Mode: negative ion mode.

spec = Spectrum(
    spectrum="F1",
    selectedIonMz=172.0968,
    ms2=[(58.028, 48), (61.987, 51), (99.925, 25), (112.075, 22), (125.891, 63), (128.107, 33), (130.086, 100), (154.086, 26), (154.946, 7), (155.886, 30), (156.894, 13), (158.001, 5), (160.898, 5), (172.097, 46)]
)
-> Ion formula probably C8H14NO3-. Much of the strong signal is not assigned to this ion. tR 0.7 min. Energy setting: 40.

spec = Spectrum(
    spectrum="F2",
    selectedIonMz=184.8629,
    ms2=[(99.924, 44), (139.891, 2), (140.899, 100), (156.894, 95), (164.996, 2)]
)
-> Reads as inorganic or metal-containing ion. The spectrum may be mixed. tR 0.7 min. Energy setting: 40.

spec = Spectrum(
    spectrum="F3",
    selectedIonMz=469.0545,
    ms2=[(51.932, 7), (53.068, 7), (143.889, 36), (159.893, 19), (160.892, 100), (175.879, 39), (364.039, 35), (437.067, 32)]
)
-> Reads as inorganic or metal-containing ion. tR 0.8 min. Energy setting: 40.

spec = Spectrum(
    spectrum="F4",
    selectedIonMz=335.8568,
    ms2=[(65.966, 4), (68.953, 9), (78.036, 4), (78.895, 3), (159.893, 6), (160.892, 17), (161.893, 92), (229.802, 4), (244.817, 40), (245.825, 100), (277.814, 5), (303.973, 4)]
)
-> Reads as inorganic or metal-containing ion. tR 2.7 min. Energy setting: 40.

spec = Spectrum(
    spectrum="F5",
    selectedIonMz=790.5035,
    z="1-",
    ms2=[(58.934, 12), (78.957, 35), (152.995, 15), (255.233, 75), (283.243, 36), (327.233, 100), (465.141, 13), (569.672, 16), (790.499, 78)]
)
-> C44H73NO9P-; most likely C44H74NO9P as [M-H]-. No structure assigned. Class: Glycerophospholipids. tR 5.0 min. Energy setting: 40.
Annotated peaks: 152.995 = C3H6O5P- | 255.233 = C16H31O2- | 283.243 = C21H31- | 327.233 = C22H31O2- | 790.499 = C44H73NO9P- (precursor)
Structure candidates for C44H74NO9P [M-H]-, most likely first: CCC=CCC=CCC=CCC=CCC=CCC=CCCC(=O)OC(COC(=O)CCCCCCCCCCCCCCC)COP(=O)(O)OCCNC=O (in silico): 9% | CCC=CCC=CCC=CCC=CCC=CCC=CCCC(=O)OCC(COP(=O)(O)OCCNC(=O)CCCCCCCCCCCCC)OC(=O)CC: 3% | none of these: 88%

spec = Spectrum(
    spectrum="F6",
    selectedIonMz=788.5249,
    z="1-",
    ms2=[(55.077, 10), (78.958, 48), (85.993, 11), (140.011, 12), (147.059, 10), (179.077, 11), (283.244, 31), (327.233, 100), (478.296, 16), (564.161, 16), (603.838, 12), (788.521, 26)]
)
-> Likely the lipid PE 40:7 (C45H76NO8P, [M-H]-). tR 5.2 min. Energy setting: 40.
Annotated peaks: 140.011 = C6H4O4-• | 327.233 = C22H31O2- | 478.296 = C30H40NO4- | 788.521 = C45H75NO8P- (precursor)

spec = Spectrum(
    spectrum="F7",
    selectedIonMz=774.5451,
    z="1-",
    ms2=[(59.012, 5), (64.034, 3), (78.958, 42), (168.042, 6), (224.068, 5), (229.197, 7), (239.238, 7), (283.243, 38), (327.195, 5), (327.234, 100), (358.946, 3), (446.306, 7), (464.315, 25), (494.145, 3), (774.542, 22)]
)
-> A weak lead: PE O-40:7, C45H78NO7P, [M-H]-. tR 6.6 min. Energy setting: 40.
Annotated peaks: 168.042 = C4H11NO4P- | 224.068 = C7H15NO5P- | 229.197 = C17H25- | 239.238 = C16H31O- | 283.243 = C21H31- | 327.195 = C14H32O6P- | 327.234 = C22H31O2- | 464.315 = C23H47NO6P- | 774.542 = C45H77NO7P- (precursor)

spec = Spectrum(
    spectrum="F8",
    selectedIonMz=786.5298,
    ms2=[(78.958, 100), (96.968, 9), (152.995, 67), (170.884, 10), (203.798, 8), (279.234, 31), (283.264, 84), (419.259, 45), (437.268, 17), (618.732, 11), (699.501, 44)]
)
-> Ion formula C42H77NO10P-; adduct and structure open. Class: Glycerophospholipids. tR 6.9 min. Energy setting: 40.
Annotated peaks: 152.995 = C3H6O5P- | 283.264 = C18H35O2- | 419.259 = C28H35O3- | 437.268 = C21H42O7P-

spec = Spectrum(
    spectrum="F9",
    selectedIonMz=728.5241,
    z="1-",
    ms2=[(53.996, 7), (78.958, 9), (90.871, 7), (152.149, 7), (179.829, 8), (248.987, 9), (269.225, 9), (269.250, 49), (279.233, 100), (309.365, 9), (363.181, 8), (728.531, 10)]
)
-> C40H75NO8P-; most likely C40H76NO8P as [M-H]-. No structure assigned. Class: Glycerophospholipids. A better scan would help confirm this. tR 8.3 min. Energy setting: 40.
Annotated peaks: 279.233 = C18H31O2- | 728.531 = C40H75NO8P- (precursor)

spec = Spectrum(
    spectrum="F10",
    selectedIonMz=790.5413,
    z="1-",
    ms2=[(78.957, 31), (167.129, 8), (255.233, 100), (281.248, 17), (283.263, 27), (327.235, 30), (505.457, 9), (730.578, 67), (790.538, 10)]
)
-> C45H77NO8P-; most likely C45H78NO8P as [M-H]-. No structure assigned. Class: Glycerophospholipids. The spectrum may be mixed. tR 9.7 min. Energy setting: 40.
Annotated peaks: 255.233 = C16H31O2- | 281.248 = C18H33O2- | 283.263 = C18H35O2- | 790.538 = C45H77NO8P- (precursor)
Structure candidates for C45H78NO8P [M-H]-, most likely first: PE-NMe2(22:6(4Z,7Z,10Z,13Z,16Z,19Z)/16:0), CCC=CCC=CCC=CCC=CCC=CCC=CCCC(=O)OCC(COP(=O)(O)OCCN(C)C)OC(=O)CCCCCCCCCCCCCCC: 14% | PE-NMe2(16:0/22:6(4Z,7Z,10Z,13Z,16Z,19Z)), CCC=CCC=CCC=CCC=CCC=CCC=CCCC(=O)OC(COC(=O)CCCCCCCCCCCCCCC)COP(=O)(O)OCCN(C)C: 13% | PE-NMe2(20:5(5Z,8Z,11Z,14Z,17Z)/18:1(9Z)), CCC=CCC=CCC=CCC=CCC=CCCCC(=O)OCC(COP(=O)(O)OCCN(C)C)OC(=O)CCCCCCCC=CCCCCCCCC: 9% | PE-NMe2(18:1(9Z)/20:5(5Z,8Z,11Z,14Z,17Z)), CCC=CCC=CCC=CCC=CCC=CCCCC(=O)OC(COC(=O)CCCCCCCC=CCCCCCCCC)COP(=O)(O)OCCN(C)C: 7% | none of these: 57%

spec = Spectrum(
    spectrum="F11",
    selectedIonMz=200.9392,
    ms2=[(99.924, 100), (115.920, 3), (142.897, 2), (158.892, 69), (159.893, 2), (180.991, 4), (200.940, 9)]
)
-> Reads as inorganic or metal-containing ion. The spectrum may be mixed. tR 10.5 min. Energy setting: 40.

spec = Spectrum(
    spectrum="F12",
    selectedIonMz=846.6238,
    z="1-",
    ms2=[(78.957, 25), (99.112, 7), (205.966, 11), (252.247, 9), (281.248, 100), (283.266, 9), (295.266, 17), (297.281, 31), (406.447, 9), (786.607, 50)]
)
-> Ion formula C46H89NO10P-; adduct and structure open. A better scan would help confirm this. tR 12.7 min. Energy setting: 40.

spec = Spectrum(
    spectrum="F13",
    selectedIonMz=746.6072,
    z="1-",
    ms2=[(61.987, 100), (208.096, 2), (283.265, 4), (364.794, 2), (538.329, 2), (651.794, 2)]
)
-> Ion formula probably C43H85ClNO6-. This ion alone may not settle the call. Much of the strong signal is not assigned to this ion. tR 13.5 min. Energy setting: 40.

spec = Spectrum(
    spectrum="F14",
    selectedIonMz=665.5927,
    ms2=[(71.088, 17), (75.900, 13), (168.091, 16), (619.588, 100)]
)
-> Reads as inorganic or metal-containing ion. tR 13.6 min. Energy setting: 40.

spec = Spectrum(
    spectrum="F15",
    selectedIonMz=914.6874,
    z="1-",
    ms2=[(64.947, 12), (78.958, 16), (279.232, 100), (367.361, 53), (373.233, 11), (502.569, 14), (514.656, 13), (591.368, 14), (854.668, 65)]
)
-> Ion formula C51H97NO10P-; adduct and structure open. A better scan would help confirm this. tR 14.1 min. Energy setting: 40.

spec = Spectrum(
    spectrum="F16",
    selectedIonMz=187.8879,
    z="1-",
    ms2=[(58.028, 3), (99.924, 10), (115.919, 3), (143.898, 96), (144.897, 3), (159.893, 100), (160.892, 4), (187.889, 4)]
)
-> Reads as inorganic or metal-containing ion. tR 18.1 min. Energy setting: 40.

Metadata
Species: Mus musculus
Instrument: Thermo Q Exactive Plus Orbitrap
Treatment: sham surgery (control)
Material: heart
Genotype: Fgf21 floxed control (wild type)
Time: 8 weeks post-surgery
Method: negative ion mode, reversed phase C18
Sample: sample source: Heart
Project: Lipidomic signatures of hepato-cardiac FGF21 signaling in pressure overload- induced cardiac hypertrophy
